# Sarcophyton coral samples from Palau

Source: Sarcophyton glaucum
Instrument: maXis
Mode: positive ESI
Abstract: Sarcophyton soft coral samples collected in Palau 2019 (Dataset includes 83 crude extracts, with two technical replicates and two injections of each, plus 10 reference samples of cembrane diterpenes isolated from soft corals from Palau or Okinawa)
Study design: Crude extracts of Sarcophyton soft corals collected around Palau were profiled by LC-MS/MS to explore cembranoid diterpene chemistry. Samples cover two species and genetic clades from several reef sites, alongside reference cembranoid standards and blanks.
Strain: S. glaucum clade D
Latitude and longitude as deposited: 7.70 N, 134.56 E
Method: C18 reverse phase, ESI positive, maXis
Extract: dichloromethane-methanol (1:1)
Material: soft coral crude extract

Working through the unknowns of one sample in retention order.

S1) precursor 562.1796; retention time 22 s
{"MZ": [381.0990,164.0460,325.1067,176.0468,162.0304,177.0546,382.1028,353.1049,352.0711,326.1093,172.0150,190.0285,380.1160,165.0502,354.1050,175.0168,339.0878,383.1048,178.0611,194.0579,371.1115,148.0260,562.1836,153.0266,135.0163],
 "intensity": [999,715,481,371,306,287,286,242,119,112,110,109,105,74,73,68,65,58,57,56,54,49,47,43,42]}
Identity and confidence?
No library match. Tentative formulas, best first: C22H33N3O12P+, score 0.12.

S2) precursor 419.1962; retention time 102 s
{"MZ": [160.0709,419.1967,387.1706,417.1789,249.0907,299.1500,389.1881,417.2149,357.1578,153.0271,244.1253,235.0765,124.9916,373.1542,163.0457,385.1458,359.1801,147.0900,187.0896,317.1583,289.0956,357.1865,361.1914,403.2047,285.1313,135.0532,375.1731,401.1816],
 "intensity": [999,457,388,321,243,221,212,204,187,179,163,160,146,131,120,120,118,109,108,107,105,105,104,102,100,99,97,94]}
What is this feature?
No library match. No confident formula. Losses from the precursor: C2H6O to 373.1542.

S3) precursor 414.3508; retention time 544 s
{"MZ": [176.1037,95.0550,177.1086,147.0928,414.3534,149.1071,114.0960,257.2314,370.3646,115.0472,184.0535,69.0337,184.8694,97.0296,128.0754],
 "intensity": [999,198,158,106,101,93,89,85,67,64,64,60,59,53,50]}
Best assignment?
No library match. No confident formula. Low-mass fragments fit 149.1071 C9H13N2+, 69.0337 C4H5O+.

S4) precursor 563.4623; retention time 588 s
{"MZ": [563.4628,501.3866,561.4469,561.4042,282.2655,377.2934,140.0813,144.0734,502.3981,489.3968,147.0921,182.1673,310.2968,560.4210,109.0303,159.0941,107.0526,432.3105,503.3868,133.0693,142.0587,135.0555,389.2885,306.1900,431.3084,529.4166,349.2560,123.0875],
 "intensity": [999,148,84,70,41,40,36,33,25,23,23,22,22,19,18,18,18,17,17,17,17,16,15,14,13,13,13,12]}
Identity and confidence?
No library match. No confident formula. Low-mass fragments fit 140.0813 C6H10N3O+.

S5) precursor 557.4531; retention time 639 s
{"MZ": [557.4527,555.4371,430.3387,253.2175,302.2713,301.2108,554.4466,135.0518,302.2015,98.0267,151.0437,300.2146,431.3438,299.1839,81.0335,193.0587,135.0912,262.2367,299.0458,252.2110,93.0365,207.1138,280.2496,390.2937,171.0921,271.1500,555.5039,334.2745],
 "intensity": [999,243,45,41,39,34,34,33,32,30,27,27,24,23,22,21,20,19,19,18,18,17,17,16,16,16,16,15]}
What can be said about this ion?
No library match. Tentative formulas, best first: C31H61N2O6+, score 0.15. Low-mass fragments fit 171.0921 C11H11N2+, 135.0912 C8H11N2+, 81.0335 C5H5O+.
